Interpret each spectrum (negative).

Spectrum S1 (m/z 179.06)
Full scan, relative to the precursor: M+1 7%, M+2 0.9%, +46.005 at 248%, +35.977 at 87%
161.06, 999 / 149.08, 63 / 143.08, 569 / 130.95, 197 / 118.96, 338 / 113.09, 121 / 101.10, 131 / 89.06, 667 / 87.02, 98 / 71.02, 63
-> Ion formula probably C6H11O6-. This scan alone may not settle the call. RT 6.2 min. CE 35.

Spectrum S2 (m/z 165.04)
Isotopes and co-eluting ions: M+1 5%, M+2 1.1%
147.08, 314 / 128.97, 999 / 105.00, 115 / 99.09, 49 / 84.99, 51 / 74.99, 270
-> Ion formula probably C5H9O6-. This scan alone may not settle the call. RT 6.2 min. CE 35.

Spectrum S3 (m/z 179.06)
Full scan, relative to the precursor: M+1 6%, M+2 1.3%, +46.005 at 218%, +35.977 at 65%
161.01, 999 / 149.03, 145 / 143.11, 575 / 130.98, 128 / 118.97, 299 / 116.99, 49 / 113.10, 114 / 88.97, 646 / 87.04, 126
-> Ion formula probably C6H11O6-. This scan alone may not settle the call. RT 6.2 min. CE 35.

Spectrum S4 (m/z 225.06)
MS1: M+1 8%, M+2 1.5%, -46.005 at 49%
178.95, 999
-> Ion formula probably C7H13O8-. This scan alone may not settle the call. RT 6.2 min. CE 35.

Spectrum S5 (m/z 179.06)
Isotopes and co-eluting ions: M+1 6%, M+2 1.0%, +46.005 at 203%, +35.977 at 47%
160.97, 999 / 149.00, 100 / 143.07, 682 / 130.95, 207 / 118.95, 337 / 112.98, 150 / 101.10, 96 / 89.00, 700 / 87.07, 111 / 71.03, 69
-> Ion formula probably C6H11O6-. This scan alone may not settle the call. RT 6.2 min. CE 35.

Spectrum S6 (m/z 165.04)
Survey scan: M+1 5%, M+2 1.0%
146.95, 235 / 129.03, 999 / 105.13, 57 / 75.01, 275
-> Ion formula probably C5H9O6-. This scan alone may not settle the call. RT 6.2 min. CE 35.

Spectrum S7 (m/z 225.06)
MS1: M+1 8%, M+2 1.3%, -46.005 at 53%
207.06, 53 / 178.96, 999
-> Ion formula probably C7H13O8-. This scan alone may not settle the call. RT 6.2 min. CE 35.

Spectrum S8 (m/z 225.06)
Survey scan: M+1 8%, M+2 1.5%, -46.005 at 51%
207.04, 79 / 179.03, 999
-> Ion formula probably C7H13O8-. This scan alone may not settle the call. RT 6.3 min. CE 35.

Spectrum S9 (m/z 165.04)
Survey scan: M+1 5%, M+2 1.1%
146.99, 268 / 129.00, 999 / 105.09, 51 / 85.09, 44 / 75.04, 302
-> The ion is C5H9O6-. This scan alone may not settle the call. RT 6.3 min. CE 35.

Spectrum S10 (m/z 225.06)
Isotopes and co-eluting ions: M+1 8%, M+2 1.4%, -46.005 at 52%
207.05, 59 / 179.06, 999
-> Ion formula probably C7H13O8-. (p = 0.89). RT 6.3 min. CE 35.

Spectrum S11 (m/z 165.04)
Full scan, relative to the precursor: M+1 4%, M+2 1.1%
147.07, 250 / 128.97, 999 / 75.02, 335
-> Ion formula probably C5H9O6-. This scan alone may not settle the call. RT 6.3 min. CE 35.

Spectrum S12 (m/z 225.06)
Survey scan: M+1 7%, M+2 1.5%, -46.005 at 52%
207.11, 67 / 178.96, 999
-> Ion formula probably C7H13O8-. This scan alone may not settle the call. RT 6.3 min. CE 35.

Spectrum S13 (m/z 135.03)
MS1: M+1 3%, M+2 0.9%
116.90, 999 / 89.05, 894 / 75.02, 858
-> Ion formula probably C4H7O5-. This scan alone may not settle the call. RT 6.3 min. CE 35.

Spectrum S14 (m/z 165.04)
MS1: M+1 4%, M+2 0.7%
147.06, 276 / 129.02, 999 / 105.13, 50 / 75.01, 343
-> Ion formula probably C5H9O6-. This scan alone may not settle the call. (p = 0.77). RT 6.3 min. CE 35.
Possible structures for C5H10O6 [M-H]- (probability): 0.20 Xylonic acid, O=C(O)C(O)C(O)C(O)CO; 0.80 something else

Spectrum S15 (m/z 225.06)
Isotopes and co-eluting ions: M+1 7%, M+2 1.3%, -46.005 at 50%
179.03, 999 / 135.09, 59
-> Ion formula probably C7H13O8-. This scan alone may not settle the call. RT 6.4 min. CE 35.

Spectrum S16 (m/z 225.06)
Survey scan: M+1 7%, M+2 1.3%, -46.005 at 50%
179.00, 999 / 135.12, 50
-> Ion formula probably C7H13O8-. This scan alone may not settle the call. RT 6.4 min. CE 35.

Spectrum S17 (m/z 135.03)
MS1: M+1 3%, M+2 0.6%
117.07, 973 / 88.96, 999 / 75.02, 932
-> Ion formula probably C4H7O5-. RT 6.4 min. CE 35.

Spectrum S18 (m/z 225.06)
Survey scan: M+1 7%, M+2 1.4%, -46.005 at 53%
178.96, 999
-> Ion formula probably C7H13O8-. This scan alone may not settle the call. RT 6.4 min. CE 35.

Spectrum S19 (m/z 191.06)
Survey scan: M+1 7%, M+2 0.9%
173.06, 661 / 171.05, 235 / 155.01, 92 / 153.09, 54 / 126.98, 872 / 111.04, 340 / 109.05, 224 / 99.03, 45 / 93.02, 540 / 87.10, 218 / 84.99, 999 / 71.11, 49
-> Ion formula probably C7H11O6-. This scan alone may not settle the call. RT 6.7 min. CE 35.

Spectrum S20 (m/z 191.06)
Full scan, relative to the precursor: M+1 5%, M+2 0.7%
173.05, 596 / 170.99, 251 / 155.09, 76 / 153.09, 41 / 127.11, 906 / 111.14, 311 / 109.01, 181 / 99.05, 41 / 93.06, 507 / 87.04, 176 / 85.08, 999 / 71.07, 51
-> Ion formula probably C7H11O6-. RT 6.7 min. CE 35.

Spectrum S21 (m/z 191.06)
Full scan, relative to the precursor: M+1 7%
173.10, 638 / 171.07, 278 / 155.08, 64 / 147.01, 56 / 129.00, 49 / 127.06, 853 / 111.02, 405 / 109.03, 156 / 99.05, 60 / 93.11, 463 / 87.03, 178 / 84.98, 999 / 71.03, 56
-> Ion formula probably C7H11O6-. This scan alone may not settle the call. RT 6.8 min. CE 35.

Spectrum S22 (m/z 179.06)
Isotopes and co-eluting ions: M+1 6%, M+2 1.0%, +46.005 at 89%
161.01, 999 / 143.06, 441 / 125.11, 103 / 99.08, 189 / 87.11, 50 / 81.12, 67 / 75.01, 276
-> Ion formula probably C6H11O6-. RT 6.8 min. CE 35.

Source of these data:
Listed for the study as a whole: Jatropha curcas, blank sample
Instrument: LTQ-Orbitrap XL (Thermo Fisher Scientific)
Sample: organism: Jatropha curcas; tissue: fruit; dev stage: stage 4; isolate: KDRI2022_SE15_JC0004
Dataset: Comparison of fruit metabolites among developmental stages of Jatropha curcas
